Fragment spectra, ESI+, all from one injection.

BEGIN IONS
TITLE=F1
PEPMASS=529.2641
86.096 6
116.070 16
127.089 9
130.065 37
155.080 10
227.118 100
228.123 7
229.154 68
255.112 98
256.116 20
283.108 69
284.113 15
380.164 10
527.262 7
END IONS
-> Tentative composition C27H37N4O7+. Another ion of the same compound would help confirm this. Observed at 3.0 min.
Annotated peaks: 86.096 C5H12N+; 116.070 C5H10NO2+; 130.065 C9H8N+; 155.080 C7H11N2O2+; 227.118 C14H15N2O+; 229.154 C11H21N2O3+; 255.112 C15H15N2O2+; 283.108 C16H15N2O3+; 380.164 C26H22NO2+

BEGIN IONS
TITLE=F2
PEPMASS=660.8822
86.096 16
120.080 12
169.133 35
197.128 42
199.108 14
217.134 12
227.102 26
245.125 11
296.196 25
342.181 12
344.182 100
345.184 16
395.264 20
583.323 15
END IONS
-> Fragments with one fitting formula: 86.096 C5H12N+. Possible markers: 86.096 (leucine or isoleucine immonium). Observed at 2.9 min.

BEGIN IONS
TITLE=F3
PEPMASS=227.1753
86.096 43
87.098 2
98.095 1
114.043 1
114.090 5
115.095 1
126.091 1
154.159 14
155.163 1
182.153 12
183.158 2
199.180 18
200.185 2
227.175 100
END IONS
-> Tentatively Cyclo(L-leucyl-leucyl), CC(C)CC1NC(=O)C(CC(C)C)NC1=O or a related isomer (C12H22N2O2, [M+H]+). Class: Carboxylic acids and derivatives. Observed at 2.8 min.
Chance of each structure for C12H22N2O2 [M+H]+: Cyclo(L-leucyl-leucyl), CC(C)CC1NC(=O)C(CC(C)C)NC1=O (0.51); Cyclo-(Leu-Ile), CCC(C)C1N=C(O)C(CC(C)C)N=C1O (0.04); something else (0.45)
Annotated peaks: 86.096 C5H12N+; 114.090 C6H12NO+; 154.159 C10H20N+ (C2H3NO2 lost); 182.153 C11H20NO+ (CH3NO lost); 199.180 C11H23N2O+ (CO lost); 227.175 C12H23N2O2+ precursor

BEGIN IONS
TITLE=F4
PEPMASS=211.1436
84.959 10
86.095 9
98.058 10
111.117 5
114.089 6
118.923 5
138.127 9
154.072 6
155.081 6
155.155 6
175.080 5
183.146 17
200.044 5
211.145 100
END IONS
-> Losses from the precursor: C4H8 to 155.081. Fragments with one fitting formula: 138.127 C9H16N+, 111.117 C8H15+, 86.095 C5H12N+. Possible markers: 86.095 (leucine or isoleucine immonium). Observed at 3.4 min.

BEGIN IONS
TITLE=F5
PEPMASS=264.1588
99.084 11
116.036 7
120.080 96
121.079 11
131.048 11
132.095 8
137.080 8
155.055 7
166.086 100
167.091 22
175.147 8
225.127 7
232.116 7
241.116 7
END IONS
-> Ion C15H22NO3+, likely [M+H]+ of C15H21NO3; structure open. Class: Carboxylic acids and derivatives. A better scan would help confirm this. Observed at 3.3 min.
Chance of each structure for C15H21NO3 [M+H]+: Phe-C6:0, CCCCCC(=O)NC(Cc1ccccc1)C(=O)O (0.19); 2-(4-methylpentanoylamino)-3-phenylpropanoic acid, CC(C)CCC(=O)NC(Cc1ccccc1)C(=O)O (0.12); something else (0.69)
Annotated peaks: 131.048 C9H7O+; 166.086 C9H12NO2+ (C6H10O lost); 175.147 C13H19+ (C2H3NO3 lost)

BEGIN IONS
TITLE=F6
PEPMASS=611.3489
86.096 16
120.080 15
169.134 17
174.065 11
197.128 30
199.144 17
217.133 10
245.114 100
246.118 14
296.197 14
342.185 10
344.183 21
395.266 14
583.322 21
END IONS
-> Fragments with one fitting formula: 169.134 C9H17N2O+, 86.096 C5H12N+. Possible markers: 86.096 (leucine or isoleucine immonium). Observed at 2.8 min.

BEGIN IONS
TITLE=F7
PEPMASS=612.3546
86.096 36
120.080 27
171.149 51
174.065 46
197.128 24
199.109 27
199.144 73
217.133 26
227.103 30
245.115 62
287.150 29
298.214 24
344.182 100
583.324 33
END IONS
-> Fragments with one fitting formula: 86.096 C5H12N+. Possible markers: 86.096 (leucine or isoleucine immonium). Observed at 2.9 min.

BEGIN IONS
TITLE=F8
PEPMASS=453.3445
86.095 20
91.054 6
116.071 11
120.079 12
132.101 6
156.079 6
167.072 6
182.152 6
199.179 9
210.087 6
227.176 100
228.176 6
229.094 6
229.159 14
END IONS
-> Tentative composition C24H45N4O4+. Another ion of the same compound would help confirm this. Observed at 2.8 min.
Annotated peaks: 86.095 C5H12N+; 91.054 C7H7+; 116.071 C5H10NO2+; 132.101 C6H14NO2+; 156.079 C11H10N+; 199.179 C11H23N2O+; 210.087 C9H12N3O3+; 227.176 C12H23N2O2+; 229.159 C16H21O+

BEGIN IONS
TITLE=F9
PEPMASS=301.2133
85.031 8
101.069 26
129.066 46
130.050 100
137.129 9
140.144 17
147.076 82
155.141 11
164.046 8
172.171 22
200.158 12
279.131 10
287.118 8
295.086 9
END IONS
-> Tentatively Gln-C10:0, CCCCCCCCCC(=O)NC(CCC(N)=O)C(=O)O or a related isomer (C15H28N2O4, [M+H]+). Class: Carboxylic acids and derivatives. A better scan would help confirm this. Observed at 3.2 min.
Chance of each structure for C15H28N2O4 [M+H]+: Gln-C10:0, CCCCCCCCCC(=O)NC(CCC(N)=O)C(=O)O (0.20); something else (0.80)
Annotated peaks: 129.066 C5H9N2O2+; 130.050 C5H8NO3+; 140.144 C9H18N+; 147.076 C5H11N2O3+

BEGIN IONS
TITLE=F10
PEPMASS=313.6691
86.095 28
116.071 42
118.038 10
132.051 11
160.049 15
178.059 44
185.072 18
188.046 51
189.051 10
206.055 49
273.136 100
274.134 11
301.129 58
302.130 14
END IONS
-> Fragments with one fitting formula: 86.095 C5H12N+. Possible markers: 86.095 (leucine or isoleucine immonium). Observed at 3.1 min.

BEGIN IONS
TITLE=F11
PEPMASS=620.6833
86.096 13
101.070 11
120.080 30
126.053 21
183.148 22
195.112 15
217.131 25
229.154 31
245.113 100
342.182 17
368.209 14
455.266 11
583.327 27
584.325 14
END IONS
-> Fragments with one fitting formula: 101.070 C4H9N2O+, 86.096 C5H12N+. Observed at 2.9 min.

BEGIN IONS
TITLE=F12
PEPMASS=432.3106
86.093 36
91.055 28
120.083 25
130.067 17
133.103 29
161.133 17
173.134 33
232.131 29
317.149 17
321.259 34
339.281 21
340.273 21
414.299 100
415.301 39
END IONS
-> Ion formula C26H42NO4+; adduct and structure open. Much of the strong signal is not assigned to this ion. Observed at 3.3 min.

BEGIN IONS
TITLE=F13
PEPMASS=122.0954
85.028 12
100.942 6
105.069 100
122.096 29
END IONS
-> Tentative composition C8H12N+. A better scan would help confirm this. Observed at 3.1 min.
Annotated peaks: 105.069 C8H9+ (NH3 lost); 122.096 C8H12N+ precursor

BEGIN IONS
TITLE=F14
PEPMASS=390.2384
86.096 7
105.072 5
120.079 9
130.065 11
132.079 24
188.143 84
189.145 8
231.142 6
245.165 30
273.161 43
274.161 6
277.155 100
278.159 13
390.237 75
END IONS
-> Tentative composition C21H32N3O4+. Observed at 3.1 min.
Annotated peaks: 86.096 C5H12N+; 130.065 C9H8N+; 132.079 C9H10N+; 188.143 C13H18N+; 245.165 C15H21N2O+; 273.161 C16H21N2O2+; 277.155 C15H21N2O3+; 390.237 C21H32N3O4+ precursor

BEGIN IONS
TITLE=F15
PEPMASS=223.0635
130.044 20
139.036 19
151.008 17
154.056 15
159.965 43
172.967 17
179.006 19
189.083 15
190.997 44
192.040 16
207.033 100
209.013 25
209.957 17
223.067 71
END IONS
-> Likely siloxane background ion. A better scan would help confirm this. Observed at 3.3 min.

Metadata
Source given for the study: Homo sapiens
Mass spectrometer: maXis
This injection: medium: brain heart infusion broth; method: C18 reverse phase, positive ESI, maXis Impact HD; strain: Lactobacillus gasseri EX336960VC01; material: culture supernatant; setting: anaerobic; extract: SPE, 100% methanol elution
Project: HMP cultures full set
Tags: bacteria, cultures, gut
Repository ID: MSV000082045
